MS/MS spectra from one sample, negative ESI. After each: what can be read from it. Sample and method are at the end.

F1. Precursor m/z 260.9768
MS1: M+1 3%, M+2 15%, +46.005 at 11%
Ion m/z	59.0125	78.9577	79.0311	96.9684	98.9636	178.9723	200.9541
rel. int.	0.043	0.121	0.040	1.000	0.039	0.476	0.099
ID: Likely inorganic or metal-containing ion. Estimated probability 0.80. Retention time: 1.3 min. CE 24.

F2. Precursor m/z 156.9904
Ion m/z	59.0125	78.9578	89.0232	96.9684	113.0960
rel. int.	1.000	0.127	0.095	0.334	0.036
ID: Losses from the precursor: C2H4O2 to 96.9684, H3PO4 to 59.0125. The spectrum may be mixed. Retention time: 1.3 min. CE 24.

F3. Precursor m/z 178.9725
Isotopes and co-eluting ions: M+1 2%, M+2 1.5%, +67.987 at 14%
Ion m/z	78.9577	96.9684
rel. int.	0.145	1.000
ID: Likely inorganic or metal-containing ion. Estimated probability 0.80. Retention time: 1.3 min. CE 24.

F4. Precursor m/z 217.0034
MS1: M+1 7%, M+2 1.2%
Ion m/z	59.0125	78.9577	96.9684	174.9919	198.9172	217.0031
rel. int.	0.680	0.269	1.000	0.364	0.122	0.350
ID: Losses from the precursor: C2H2O to 174.9919. Candidate ion formulas, none certain: C4H11O6P2- (78% of fragment height). If right, neutral C4H12O6P2, [M-H]-. If C4H11O6P2-: fragment formulas: 174.9919 C2H9O5P2-, 78.9577 O3P-, 59.0125 C2H3O2-. Retention time: 1.3 min. CE 24.

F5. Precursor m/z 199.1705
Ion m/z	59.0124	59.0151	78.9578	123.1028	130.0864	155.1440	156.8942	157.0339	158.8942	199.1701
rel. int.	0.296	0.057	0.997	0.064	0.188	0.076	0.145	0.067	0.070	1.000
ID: Composition C12H23O2-; not identified further. The spectrum may be mixed. Retention time: 1.3 min. CE 24.

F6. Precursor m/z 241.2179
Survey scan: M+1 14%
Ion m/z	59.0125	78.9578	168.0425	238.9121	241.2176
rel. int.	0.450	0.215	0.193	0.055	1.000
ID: Tentative composition C15H29O2-. This scan alone may not settle the call. Retention time: 1.2 min. CE 24.

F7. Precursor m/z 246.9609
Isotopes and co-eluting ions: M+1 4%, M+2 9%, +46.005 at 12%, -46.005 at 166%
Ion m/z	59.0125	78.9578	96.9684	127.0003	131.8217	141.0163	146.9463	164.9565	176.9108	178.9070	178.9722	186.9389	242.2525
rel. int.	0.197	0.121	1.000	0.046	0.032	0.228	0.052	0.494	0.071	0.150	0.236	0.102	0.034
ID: Likely inorganic or metal-containing ion. Estimated probability 0.80. Retention time: 1.3 min. CE 24.

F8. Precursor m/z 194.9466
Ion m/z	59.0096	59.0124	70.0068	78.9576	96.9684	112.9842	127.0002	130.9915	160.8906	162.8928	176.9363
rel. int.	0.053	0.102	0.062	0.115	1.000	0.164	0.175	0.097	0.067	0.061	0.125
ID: Likely inorganic or metal-containing ion. Estimated probability 0.80. The spectrum may be mixed. Retention time: 1.3 min. CE 24.

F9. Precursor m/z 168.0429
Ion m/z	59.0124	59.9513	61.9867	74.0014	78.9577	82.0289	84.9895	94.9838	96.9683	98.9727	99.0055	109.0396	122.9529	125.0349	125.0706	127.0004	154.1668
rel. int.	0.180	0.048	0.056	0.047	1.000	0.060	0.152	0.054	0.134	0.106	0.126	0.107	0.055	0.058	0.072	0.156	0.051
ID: Candidate ion formulas, none certain: C4H11NO4P- (39% of fragment height). The spectrum may be mixed. Retention time: 1.3 min. CE 24.

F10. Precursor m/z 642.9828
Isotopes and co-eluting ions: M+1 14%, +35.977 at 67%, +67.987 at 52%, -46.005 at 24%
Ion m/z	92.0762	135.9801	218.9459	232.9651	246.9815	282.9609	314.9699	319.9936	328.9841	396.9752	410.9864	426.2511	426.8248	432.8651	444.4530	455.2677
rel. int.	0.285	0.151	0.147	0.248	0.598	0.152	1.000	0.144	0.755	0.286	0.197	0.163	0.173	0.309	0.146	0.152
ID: Likely inorganic or metal-containing ion. Estimated probability 0.80. Retention time: 1.2 min. CE 24.

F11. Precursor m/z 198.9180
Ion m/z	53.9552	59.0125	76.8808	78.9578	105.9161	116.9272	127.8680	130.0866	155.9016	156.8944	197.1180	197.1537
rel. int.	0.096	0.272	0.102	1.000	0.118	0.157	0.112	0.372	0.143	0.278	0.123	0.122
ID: Likely inorganic or metal-containing ion. Estimated probability 0.65. The spectrum may be mixed. Retention time: 1.3 min. CE 24.

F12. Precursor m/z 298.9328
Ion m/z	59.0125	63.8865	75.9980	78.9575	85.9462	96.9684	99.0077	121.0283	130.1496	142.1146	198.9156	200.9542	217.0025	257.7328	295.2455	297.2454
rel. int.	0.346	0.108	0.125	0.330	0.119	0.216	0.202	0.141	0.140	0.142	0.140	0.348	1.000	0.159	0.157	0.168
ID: Likely inorganic or metal-containing ion. Estimated probability 0.80. The spectrum may be mixed. Retention time: 1.3 min. CE 24.

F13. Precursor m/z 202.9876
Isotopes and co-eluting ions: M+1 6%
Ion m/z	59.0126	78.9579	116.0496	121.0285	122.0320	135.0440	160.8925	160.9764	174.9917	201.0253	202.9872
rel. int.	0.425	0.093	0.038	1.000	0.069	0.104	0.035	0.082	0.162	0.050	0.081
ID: Losses from the precursor: CO to 174.9917. Retention time: 1.3 min. CE 24.

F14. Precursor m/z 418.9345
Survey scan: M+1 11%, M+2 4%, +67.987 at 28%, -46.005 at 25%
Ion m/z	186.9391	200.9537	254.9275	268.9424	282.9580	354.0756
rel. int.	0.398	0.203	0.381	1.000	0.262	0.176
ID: Likely inorganic or metal-containing ion. Estimated probability 0.80. Retention time: 1.3 min. CE 24.

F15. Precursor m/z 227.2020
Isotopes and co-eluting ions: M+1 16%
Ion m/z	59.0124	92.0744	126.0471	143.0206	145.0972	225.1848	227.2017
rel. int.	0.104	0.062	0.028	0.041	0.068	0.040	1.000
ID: Tentative composition C14H27O2-. Retention time: 1.2 min. CE 24.

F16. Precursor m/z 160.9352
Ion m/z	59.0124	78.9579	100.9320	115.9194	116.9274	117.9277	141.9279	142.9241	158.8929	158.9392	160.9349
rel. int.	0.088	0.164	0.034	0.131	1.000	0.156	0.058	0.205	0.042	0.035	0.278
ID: Likely inorganic or metal-containing ion. Estimated probability 0.80. Retention time: 1.3 min. CE 24.

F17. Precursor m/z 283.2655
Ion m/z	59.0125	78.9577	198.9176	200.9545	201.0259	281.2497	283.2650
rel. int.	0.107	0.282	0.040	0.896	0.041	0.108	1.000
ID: Likely formula C18H36O2 ([M-H]-, ion C18H35O2-). The spectrum may be mixed. Retention time: 1.3 min. CE 24.

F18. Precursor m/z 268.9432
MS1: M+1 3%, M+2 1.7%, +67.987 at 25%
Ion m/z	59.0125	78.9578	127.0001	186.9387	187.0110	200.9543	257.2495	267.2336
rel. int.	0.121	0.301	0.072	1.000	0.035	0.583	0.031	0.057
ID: Likely inorganic or metal-containing ion. Estimated probability 0.80. Retention time: 1.3 min. CE 24.

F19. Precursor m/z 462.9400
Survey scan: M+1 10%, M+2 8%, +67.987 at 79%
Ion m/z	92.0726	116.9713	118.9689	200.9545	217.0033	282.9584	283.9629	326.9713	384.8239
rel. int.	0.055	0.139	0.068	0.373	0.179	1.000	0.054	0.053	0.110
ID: Likely inorganic or metal-containing ion. Estimated probability 0.80. Retention time: 1.2 min. CE 24.

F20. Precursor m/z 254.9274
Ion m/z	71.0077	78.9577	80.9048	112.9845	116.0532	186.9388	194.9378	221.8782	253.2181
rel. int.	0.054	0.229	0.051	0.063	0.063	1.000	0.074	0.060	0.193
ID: Likely inorganic or metal-containing ion. This scan alone may not settle the call. Estimated probability 0.78. The spectrum may be mixed. Retention time: 1.3 min. CE 24.

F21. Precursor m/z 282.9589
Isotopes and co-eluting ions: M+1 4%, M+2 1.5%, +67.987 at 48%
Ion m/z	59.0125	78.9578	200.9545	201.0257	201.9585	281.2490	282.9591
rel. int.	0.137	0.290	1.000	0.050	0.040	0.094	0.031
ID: Likely inorganic or metal-containing ion. Estimated probability 0.80. Retention time: 1.3 min. CE 24.

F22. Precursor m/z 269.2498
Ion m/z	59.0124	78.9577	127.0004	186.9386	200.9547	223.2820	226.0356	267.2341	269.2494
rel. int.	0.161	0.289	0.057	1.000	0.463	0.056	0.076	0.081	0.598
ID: Tentative composition C17H33O2-. Some main peaks are unassigned, so the spectrum may be mixed. The spectrum may be mixed. Retention time: 1.3 min. CE 24.

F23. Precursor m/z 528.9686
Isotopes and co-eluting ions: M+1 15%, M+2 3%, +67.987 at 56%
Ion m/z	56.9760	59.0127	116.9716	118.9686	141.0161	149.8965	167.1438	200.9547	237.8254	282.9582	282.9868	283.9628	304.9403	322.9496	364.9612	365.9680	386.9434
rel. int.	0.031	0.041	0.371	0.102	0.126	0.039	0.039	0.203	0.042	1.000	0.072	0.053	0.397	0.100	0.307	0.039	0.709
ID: Likely inorganic or metal-containing ion. Estimated probability 0.80. Retention time: 1.2 min. CE 24.

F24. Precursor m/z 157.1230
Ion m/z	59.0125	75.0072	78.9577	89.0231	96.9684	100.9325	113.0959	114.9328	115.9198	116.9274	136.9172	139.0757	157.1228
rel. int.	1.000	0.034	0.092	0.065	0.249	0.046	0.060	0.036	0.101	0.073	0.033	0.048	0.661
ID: Candidate ion formulas, none certain: C9H17O2- (30% of fragment height). The spectrum may be mixed. Retention time: 1.3 min. CE 24.

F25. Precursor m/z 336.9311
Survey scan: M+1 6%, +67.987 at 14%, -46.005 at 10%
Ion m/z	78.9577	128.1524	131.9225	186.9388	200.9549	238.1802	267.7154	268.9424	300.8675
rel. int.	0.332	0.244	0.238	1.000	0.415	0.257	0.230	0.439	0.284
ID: Likely inorganic or metal-containing ion. Estimated probability 0.65. Retention time: 1.3 min. CE 24.

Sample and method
Source: Homo sapiens
Mass spectrometer: Thermo Q Exactive Orbitrap
Strain: K562
Material: cultured cells
Genotype: IFITM3 overexpression
Sample: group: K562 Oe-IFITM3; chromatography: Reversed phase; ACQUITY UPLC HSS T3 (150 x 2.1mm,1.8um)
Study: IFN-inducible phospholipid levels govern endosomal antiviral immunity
